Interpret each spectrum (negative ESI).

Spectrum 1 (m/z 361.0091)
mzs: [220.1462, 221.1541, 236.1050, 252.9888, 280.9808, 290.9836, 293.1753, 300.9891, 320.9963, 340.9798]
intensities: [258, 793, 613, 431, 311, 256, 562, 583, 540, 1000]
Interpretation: Losses from the precursor: C2H4O2 to 300.9891. The spectrum may be mixed. RT = 6.8 min CE 40.

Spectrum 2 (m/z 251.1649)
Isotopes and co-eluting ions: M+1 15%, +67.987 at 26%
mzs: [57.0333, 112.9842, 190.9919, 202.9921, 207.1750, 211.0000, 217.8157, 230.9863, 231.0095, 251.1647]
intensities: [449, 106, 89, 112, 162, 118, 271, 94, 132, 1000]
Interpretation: Tentative composition C15H23O3-. RT = 6.8 min CE 40.

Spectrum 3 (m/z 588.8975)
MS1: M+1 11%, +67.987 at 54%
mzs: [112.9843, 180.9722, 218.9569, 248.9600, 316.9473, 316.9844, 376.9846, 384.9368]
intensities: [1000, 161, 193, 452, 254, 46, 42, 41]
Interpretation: Likely inorganic or metal-containing ion. RT = 6.8 min CE 40.

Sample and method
Species: Edwardsiella tarda
Acquired on: Agilent 6470A
Medium: M9 minimal medium
Strain: ATCC 15947
Treatment: exogenous L-arginine
Time: 5 h
Material: Bacterial cells
Sample: sample source: Wild-type
Title: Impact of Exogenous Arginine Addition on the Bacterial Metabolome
